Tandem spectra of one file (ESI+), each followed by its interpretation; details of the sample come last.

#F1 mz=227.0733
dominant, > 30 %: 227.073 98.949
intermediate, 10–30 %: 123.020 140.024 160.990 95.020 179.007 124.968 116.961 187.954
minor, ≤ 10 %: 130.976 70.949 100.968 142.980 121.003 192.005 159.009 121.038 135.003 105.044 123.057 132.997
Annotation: Unassigned. RT 169 s.

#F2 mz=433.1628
dominant, > 30 %: 433.162 [C22H21N6O4+ (precursor)] 329.111 [C15H15N5O4+•] 243.069 [C17H9NO+•]
intermediate, 10–30 %: 213.057
minor, ≤ 10 %: 431.182 227.073 [C17H9N+•] 330.114 301.115 227.109 299.098 244.073 283.103 171.042 195.045 331.116 214.060 153.031 302.119
Annotation: Best ion formula, uncertain: C22H21N6O4+. (p = 0.51). RT 167 s.
Chance of each structure for C22H20N6O4 [M+H]+: COc1ccc(-n2nnc3c(=O)n(CC(=O)N4CCc5ccccc54)cnc32)cc1OC 38%; not listed 62%

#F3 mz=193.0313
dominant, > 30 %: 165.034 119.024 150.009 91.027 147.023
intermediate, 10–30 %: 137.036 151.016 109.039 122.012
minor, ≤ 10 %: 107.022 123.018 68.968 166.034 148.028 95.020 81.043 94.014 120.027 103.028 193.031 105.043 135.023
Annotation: Low-mass fragments fit 123.018 C5H3N2O2+. RT 159 s.

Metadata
Organism listed for the study: Several mushrooms species
Instrument: impact HD
Material: mushroom fruiting body tissue
Setting: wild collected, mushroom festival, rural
Extract: methanol
Data set: Mount Pisgah Mushrooms 2019 Samples
MassIVE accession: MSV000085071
